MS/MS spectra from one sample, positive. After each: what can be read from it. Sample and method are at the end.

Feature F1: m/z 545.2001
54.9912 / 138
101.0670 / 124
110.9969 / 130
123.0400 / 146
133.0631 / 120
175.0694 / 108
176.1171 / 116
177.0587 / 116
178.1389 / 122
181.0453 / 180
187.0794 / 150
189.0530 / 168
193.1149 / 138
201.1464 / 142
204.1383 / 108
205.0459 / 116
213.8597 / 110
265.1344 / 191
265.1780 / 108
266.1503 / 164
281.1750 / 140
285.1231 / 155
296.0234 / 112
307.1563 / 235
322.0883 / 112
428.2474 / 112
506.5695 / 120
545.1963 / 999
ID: Ion formula probably C26H34NaO11+. This scan alone may not settle the call. Retention time: 203 s.

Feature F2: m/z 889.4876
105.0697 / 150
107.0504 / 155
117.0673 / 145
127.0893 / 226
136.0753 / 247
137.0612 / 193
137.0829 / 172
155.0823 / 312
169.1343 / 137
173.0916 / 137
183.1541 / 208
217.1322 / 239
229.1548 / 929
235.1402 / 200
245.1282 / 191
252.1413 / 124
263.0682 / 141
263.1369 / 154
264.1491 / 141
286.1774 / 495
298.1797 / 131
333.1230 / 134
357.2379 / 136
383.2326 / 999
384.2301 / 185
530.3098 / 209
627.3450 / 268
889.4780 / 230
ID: Tentatively CCC(C)C(NC(=O)C1CCCN1C(=O)CNC(=O)C1CCCN1C(=O)C(Cc1ccccc1)NC(=O)C1CCCN1C(=O)C(Cc1ccc(O)cc1)NC(=O)C(N)C(C)C)C(=O)O or a related isomer (C46H64N8O10, [M+H]+). Likely class: Carboxylic acids and derivatives. This scan alone may not settle the call. Retention time: 222 s.
Annotated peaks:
889.4780 = C46H65N8O10+ (precursor)
298.1797 = C19H24NO2+
264.1491 = C17H18N3+
263.1369 = C10H15N8O+
245.1282 = C14H17N2O2+
229.1548 = C11H21N2O3+
173.0916 = C7H13N2O3+
169.1343 = C9H17N2O+
155.0823 = C7H11N2O2+
137.0829 = C6H9N4+
136.0753 = C8H10NO+
105.0697 = C8H9+
Ranked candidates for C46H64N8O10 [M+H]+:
CCC(C)C(NC(=O)C1CCCN1C(=O)CNC(=O)C1CCCN1C(=O)C(Cc1ccccc1)NC(=O)C1CCCN1C(=O)C(Cc1ccc(O)cc1)NC(=O)C(N)C(C)C)C(=O)O 0.34
not listed 0.66

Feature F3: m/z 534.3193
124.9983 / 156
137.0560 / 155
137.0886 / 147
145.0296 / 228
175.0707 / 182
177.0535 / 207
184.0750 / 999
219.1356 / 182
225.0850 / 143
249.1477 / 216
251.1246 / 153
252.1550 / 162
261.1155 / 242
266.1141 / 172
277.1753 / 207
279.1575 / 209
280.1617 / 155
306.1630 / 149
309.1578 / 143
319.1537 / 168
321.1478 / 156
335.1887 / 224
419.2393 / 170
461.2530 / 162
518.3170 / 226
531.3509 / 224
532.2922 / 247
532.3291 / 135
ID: Ion formula probably C26H49NO8P+. Retention time: 282 s.

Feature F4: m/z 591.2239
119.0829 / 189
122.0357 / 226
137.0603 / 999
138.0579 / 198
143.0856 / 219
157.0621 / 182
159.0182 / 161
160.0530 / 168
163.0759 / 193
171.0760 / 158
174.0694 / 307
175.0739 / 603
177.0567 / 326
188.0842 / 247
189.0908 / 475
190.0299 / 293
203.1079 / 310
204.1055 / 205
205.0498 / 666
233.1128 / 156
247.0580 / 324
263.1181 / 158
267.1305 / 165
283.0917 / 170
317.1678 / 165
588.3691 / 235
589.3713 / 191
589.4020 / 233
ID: Ion formula probably C31H36NaO10+. This scan alone may not settle the call. Retention time: 305 s.
Annotated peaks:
247.0580 = C11H12NaO5+
205.0498 = C11H9O4+
189.0908 = C12H13O2+
188.0842 = C12H12O2+•
175.0739 = C9H12NaO2+
163.0759 = C10H11O2+
157.0621 = C9H10NaO+
143.0856 = C11H11+
137.0603 = C8H9O2+
122.0357 = C7H6O2+•

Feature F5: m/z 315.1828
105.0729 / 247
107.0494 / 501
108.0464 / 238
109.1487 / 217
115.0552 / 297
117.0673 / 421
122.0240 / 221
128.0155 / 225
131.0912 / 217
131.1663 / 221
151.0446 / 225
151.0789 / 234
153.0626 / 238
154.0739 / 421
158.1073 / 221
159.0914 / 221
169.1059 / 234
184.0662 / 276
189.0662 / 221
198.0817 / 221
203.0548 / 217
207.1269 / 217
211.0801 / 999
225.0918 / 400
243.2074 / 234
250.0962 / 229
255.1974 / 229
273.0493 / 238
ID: Low-mass fragments fit 159.0914 C10H11N2+, 107.0494 C7H7O+. Retention time: 222 s.

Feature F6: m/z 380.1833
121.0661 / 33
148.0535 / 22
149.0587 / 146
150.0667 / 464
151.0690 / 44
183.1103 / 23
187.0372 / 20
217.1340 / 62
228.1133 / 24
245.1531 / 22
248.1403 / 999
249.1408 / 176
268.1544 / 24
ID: [M+H]+ of C18H25N3O6; best candidate, uncertain: CCCCCC(=O)Cc1cnc2ccn(C3OC(CO)C(O)C3O)c(=O)n12. Retention time: 203 s.
Annotated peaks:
248.1403 = C13H18N3O2+
217.1340 = C13H17N2O+
150.0667 = C7H8N3O+
149.0587 = C9H9O2+
Ranked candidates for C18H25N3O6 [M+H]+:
CCCCCC(=O)Cc1cnc2ccn(C3OC(CO)C(O)C3O)c(=O)n12 0.57
not listed 0.43

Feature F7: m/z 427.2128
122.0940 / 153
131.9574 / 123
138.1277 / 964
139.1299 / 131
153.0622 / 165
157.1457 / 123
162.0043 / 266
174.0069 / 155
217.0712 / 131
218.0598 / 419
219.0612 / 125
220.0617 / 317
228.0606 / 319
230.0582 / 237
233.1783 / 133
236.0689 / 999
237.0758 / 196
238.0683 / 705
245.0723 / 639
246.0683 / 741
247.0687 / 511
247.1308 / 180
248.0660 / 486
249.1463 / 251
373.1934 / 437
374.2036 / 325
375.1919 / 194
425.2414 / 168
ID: Low-mass fragments fit 138.1277 C9H16N+. Retention time: 218 s.

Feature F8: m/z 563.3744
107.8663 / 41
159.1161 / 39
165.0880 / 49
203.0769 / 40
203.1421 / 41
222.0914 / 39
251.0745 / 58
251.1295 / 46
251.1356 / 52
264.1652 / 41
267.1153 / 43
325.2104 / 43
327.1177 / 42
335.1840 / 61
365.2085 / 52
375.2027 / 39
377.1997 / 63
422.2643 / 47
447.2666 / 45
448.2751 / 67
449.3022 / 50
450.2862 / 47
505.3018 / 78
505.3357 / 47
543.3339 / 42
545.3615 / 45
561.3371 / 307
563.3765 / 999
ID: Mass differences fit H2O to 545.3615. Low-mass fragments fit 159.1161 C12H15+. Retention time: 273 s.

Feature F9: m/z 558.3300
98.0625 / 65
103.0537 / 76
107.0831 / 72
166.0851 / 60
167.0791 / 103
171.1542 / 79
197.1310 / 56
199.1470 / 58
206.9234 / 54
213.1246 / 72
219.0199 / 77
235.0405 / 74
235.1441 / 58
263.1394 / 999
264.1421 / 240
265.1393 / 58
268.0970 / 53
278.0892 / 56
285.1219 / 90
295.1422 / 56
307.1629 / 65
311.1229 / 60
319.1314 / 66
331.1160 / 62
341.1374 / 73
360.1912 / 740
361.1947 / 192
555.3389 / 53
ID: Ion formula probably C29H44N5O6+. Retention time: 199 s.
Annotated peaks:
360.1912 = C19H26N3O4+
341.1374 = C20H21O5+
311.1229 = C14H19N2O6+
307.1629 = C11H23N4O6+
278.0892 = C11H12N5O4+
268.0970 = C16H14NO3+
265.1393 = C10H21N2O6+
263.1394 = C14H19N2O3+
235.1441 = C13H19N2O2+
213.1246 = C10H17N2O3+
199.1470 = C15H19+
103.0537 = C8H7+

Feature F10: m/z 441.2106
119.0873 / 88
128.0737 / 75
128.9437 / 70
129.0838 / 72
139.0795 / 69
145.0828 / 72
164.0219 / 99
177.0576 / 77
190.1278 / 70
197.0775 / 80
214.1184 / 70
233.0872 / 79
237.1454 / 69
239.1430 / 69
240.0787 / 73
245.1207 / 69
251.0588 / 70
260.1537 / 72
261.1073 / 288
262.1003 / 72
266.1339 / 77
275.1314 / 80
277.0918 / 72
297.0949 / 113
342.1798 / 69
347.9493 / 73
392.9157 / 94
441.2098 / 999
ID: Ion formula probably C20H34NaO9+. Another ion of the same compound would help confirm this. Retention time: 252 s.

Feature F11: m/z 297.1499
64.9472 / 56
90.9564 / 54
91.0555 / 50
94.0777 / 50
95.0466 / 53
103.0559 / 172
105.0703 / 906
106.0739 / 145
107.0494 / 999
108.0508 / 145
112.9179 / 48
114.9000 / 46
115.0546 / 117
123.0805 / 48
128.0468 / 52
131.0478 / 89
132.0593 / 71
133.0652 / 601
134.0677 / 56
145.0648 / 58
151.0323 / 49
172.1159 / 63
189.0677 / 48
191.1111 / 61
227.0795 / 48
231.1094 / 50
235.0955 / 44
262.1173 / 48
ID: Likely formula C19H20O3 ([M+H]+, ion C19H21O3+). Retention time: 210 s.
Annotated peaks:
145.0648 = C10H9O+
133.0652 = C9H9O+
123.0805 = C8H11O+
115.0546 = C9H7+
107.0494 = C7H7O+
105.0703 = C8H9+

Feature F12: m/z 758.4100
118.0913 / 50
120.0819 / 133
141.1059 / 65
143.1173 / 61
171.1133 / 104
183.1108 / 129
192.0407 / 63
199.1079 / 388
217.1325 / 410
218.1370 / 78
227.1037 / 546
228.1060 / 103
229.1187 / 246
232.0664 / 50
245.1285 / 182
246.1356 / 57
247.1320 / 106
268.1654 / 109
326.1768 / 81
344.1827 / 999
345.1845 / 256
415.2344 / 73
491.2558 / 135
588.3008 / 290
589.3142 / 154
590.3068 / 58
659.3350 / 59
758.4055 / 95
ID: Likely formula C37H55N7O10 ([M+H]+, ion C37H56N7O10+). Likely class: Carboxylic acids and derivatives. Retention time: 203 s.
Annotated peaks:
758.4055 = C37H56N7O10+ (precursor)
268.1654 = C13H22N3O3+
247.1320 = C15H19O3+
246.1356 = C12H16N5O+
245.1285 = C14H17N2O2+
217.1325 = C13H17N2O+
199.1079 = C9H15N2O3+
192.0407 = C8H6N3O3+
183.1108 = C7H13N5O+•
171.1133 = C8H15N2O2+
143.1173 = C7H15N2O+
Ranked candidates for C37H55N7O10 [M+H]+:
CC(NC(=O)C(N)C(C)C)C(=O)N1CCCC1C(=O)NC(Cc1ccccc1)C(=O)N1CCCC1C(=O)NC(CCC(=O)O)C(=O)NC(C(=O)O)C(C)C (in silico) 0.22
not listed 0.78

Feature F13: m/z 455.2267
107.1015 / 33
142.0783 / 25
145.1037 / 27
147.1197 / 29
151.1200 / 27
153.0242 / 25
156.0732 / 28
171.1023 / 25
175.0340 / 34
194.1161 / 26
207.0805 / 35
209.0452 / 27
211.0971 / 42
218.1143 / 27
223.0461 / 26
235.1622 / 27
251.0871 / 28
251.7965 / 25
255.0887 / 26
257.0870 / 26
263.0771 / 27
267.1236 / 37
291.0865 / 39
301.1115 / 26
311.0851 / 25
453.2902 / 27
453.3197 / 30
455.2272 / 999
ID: Ion formula probably C21H36NaO9+. This scan alone may not settle the call. Retention time: 263 s.

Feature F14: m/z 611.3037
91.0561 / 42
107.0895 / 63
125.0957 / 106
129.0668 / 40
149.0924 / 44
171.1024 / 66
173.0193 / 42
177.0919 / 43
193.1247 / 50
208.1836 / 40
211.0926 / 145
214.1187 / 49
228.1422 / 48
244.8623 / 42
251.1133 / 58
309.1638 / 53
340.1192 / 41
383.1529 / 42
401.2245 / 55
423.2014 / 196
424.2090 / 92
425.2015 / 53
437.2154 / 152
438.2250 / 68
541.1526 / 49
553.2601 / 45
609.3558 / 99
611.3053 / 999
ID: Ion formula probably C29H48NaO12+. Retention time: 297 s.
Annotated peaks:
611.3053 = C29H48NaO12+ (precursor)
553.2601 = C26H42NaO11+ (loss of C3H6O)
309.1638 = C24H21+
251.1133 = C10H19O7+
211.0926 = C9H16NaO4+
177.0919 = C11H13O2+
171.1024 = C9H15O3+
125.0957 = C8H13O+

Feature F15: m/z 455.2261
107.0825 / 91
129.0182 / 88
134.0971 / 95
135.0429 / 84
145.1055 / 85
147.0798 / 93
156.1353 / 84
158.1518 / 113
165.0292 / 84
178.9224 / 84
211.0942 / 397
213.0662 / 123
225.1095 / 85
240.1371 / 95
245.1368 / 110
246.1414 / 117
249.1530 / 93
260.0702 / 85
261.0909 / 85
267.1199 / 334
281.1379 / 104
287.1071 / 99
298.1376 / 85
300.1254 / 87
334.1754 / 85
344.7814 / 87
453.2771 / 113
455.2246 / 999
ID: Ion formula probably C21H36NaO9+. This scan alone may not settle the call. Retention time: 261 s.

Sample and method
Instrument: maXis
Study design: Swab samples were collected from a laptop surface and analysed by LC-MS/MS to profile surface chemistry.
Run type: blank
Study: laptop v3
MassIVE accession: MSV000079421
